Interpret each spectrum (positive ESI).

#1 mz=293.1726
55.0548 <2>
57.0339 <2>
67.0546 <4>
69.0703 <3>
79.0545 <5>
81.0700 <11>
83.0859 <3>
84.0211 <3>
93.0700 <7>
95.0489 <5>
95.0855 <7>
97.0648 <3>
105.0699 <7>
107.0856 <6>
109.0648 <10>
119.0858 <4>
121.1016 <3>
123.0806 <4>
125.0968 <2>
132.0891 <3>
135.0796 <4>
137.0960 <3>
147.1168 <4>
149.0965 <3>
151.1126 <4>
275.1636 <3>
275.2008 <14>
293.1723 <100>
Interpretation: Ion C15H26NaO4+, likely [M+Na]+ of C15H26O4; structure open. Retention time: 3.9 min.
Assigned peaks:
55.0548 = C4H7+
57.0339 = C3H5O+
67.0546 = C5H7+
69.0703 = C5H9+
79.0545 = C6H7+
81.0700 = C6H9+
83.0859 = C6H11+
93.0700 = C7H9+
95.0489 = C6H7O+
95.0855 = C7H11+
97.0648 = C6H9O+
105.0699 = C8H9+
107.0856 = C8H11+
109.0648 = C7H9O+
119.0858 = C9H11+
121.1016 = C9H13+
123.0806 = C8H11O+
125.0968 = C8H13O+
135.0796 = C9H11O+
137.0960 = C9H13O+
147.1168 = C11H15+
149.0965 = C10H13O+
151.1126 = C10H15O+
293.1723 = C15H26NaO4+ precursor

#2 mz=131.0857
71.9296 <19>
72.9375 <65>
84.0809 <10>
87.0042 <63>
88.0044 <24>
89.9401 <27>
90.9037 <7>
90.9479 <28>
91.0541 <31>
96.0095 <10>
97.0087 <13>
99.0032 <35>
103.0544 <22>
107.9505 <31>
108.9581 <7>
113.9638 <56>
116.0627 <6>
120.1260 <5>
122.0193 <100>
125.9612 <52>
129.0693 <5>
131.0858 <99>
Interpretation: Ion formula probably C10H11+. Much of the strong signal is not assigned to this ion. Retention time: 4.0 min.

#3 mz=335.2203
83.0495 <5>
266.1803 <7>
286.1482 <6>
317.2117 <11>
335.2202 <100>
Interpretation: Ion formula probably C18H32NaO4+. A better scan would help confirm this. Retention time: 4.1 min.

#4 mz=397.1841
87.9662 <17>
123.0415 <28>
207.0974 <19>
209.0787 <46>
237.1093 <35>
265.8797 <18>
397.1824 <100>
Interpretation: Ion formula probably C18H30NaO8+. A better scan would help confirm this. Retention time: 3.8 min.
Assigned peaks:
123.0415 = C5H8NaO2+
209.0787 = C9H14NaO4+
237.1093 = C11H18NaO4+
397.1824 = C18H30NaO8+ precursor

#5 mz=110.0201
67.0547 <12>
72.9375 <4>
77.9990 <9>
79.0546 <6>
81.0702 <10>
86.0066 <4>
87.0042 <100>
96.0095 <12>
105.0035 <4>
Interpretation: Formula: undetermined. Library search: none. Retention time: 4.0 min.

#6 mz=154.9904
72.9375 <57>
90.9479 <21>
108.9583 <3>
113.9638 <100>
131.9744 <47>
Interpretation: Likely inorganic or metal-containing ion. Retention time: 4.0 min.

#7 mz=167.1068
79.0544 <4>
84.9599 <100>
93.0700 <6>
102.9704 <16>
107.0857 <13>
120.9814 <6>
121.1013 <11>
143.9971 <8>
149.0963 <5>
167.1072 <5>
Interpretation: Ion formula probably C10H15O2+. Much of the strong signal is not assigned to this ion. Retention time: 3.7 min.

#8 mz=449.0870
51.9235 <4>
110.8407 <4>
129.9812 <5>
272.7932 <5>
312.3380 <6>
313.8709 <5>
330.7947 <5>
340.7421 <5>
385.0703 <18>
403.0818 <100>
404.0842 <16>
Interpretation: Ion formula probably C24H17O9+. A better scan would help confirm this. Retention time: 3.8 min.
Assigned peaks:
385.0703 = C23H13O6+ loss of CH2O2 + H2O
403.0818 = C23H15O7+ loss of CH2O2

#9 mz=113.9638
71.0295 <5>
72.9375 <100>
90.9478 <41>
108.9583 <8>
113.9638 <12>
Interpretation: Probably not a sample metabolite as such: iron adduct ion, FeC2H4NO+. Retention time: 4.0 min.

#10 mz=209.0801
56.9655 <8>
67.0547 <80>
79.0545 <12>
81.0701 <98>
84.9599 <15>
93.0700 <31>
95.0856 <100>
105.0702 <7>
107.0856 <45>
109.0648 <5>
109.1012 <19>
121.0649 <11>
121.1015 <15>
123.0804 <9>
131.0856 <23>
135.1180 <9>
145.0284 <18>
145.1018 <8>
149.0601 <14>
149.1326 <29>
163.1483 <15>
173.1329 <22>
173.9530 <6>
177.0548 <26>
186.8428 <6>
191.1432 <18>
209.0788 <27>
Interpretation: Mass differences fit CH4O to 177.0548, C2H4O2 to 149.0601. Small ions: 131.0856 C10H11+, 123.0804 C8H11O+, 121.1015 C9H13+, 121.0649 C8H9O+, 109.1012 C8H13+, 109.0648 C7H9O+, 107.0856 C8H11+, 105.0702 C8H9+, 95.0856 C7H11+, 93.0700 C7H9+, 81.0701 C6H9+, 79.0545 C6H7+, 67.0547 C5H7+. Formula: undetermined. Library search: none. Retention time: 3.9 min.

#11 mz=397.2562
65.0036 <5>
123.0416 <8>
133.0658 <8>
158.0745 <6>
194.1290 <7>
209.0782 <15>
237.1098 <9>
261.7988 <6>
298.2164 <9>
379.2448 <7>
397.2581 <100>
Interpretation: Ion formula probably C20H38NaO6+. A better scan would help confirm this. Retention time: 3.8 min.
Assigned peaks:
123.0416 = C5H8NaO2+
133.0658 = C9H9O+
209.0782 = C9H14NaO4+
237.1098 = C11H18NaO4+
397.2581 = C20H38NaO6+ precursor

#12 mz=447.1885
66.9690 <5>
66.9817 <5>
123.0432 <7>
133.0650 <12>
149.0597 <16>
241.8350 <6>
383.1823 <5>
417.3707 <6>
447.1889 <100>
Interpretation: Ion formula probably C24H28N2NaO5+. A better scan would help confirm this. Retention time: 3.8 min.
Assigned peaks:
123.0432 = C7H7O2+
133.0650 = C9H9O+
149.0597 = C9H9O2+
447.1889 = C24H28N2NaO5+ precursor

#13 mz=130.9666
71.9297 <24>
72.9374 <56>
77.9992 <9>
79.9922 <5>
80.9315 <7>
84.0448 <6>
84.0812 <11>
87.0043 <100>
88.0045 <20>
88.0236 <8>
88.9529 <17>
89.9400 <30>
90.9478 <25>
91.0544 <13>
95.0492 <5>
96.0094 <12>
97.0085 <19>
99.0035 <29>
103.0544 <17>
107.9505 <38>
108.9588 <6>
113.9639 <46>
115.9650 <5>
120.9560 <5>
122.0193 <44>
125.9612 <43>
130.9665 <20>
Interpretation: Probably not a sample metabolite as such: iron adduct ion, FeC2H5NO2+. Retention time: 3.9 min.

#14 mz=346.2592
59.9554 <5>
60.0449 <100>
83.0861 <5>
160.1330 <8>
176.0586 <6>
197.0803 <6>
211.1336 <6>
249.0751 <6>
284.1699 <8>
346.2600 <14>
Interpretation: Ion formula probably C18H36NO5+. A better scan would help confirm this. Retention time: 3.8 min.
Assigned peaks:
60.0449 = C2H6NO+
83.0861 = C6H11+
160.1330 = C8H18NO2+
346.2600 = C18H36NO5+ precursor

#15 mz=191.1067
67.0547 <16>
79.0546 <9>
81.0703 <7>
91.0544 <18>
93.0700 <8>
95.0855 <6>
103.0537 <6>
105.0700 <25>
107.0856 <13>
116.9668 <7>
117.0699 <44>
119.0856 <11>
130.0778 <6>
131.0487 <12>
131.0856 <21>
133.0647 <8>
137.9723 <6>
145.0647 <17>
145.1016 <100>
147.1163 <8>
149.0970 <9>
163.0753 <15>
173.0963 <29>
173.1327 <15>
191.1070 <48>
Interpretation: [M+H]+ of C12H14O2, probably CCC=Cc1oc(O)c2c1CCC=C2. Retention time: 3.9 min.
Assigned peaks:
67.0547 = C5H7+
79.0546 = C6H7+
81.0703 = C6H9+
91.0544 = C7H7+
93.0700 = C7H9+ loss of C5H6O2
95.0855 = C7H11+ loss of C5H4O2
103.0537 = C8H7+ loss of C4H8O2
105.0700 = C8H9+ loss of C4H6O2
107.0856 = C8H11+ loss of C4H4O2
117.0699 = C9H9+ loss of C3H6O2
119.0856 = C9H11+ loss of C3H4O2
131.0487 = C9H7O+ loss of C3H8O
131.0856 = C10H11+ loss of C2H4O2
133.0647 = C9H9O+ loss of C3H6O
145.0647 = C10H9O+ loss of C2H6O
145.1016 = C11H13+ loss of CH2O2
147.1163 = C11H15+ loss of CO2
149.0970 = C10H13O+ loss of C2H2O
163.0753 = C10H11O2+ loss of C2H4
173.0963 = C12H13O+ loss of H2O
191.1070 = C12H15O2+ precursor
Possible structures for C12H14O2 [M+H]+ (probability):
CCC=Cc1oc(O)c2c1CCC=C2: 71%
something else: 29%

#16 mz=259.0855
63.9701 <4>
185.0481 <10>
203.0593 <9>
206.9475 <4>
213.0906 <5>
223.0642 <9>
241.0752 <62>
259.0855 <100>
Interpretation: Likely metal adduct ion. Retention time: 3.7 min.

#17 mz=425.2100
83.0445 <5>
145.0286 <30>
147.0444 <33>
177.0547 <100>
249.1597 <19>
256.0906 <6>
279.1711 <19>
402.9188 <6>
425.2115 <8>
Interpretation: Tentative formulas, best first: C21H33N2O5S+ (81% of fragment height). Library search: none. Retention time: 3.9 min.

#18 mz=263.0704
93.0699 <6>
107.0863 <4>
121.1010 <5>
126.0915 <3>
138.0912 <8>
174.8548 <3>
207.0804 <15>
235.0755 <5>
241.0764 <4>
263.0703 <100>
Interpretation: Ion formula probably C17H11O3+. A better scan would help confirm this. Retention time: 3.7 min.

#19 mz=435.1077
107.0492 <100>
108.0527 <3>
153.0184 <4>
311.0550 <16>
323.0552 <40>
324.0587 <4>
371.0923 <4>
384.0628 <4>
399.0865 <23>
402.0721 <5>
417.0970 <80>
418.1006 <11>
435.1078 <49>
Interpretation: Ion C24H19O8+, likely [M+H]+ of C24H18O8; structure open. Retention time: 3.7 min.
Assigned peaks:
107.0492 = C7H7O+
153.0184 = C7H5O4+
311.0550 = C17H11O6+
323.0552 = C18H11O6+
399.0865 = C24H15O6+ loss of 2 H2O
417.0970 = C24H17O7+ loss of H2O
435.1078 = C24H19O8+ precursor

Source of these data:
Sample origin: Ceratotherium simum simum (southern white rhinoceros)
MS platform: Q Exactive
Study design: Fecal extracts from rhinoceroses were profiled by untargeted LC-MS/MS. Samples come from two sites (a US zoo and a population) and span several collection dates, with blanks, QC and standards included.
Sex: female
Method: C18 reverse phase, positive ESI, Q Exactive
Material: feces
Latitude and longitude as deposited: 32.88 N, 117.23 W
Health: healthy
Setting: zoo
Extract: methanol-water (1:1)
Project: SD Zoo - Rhino fecal samples 2019
MassIVE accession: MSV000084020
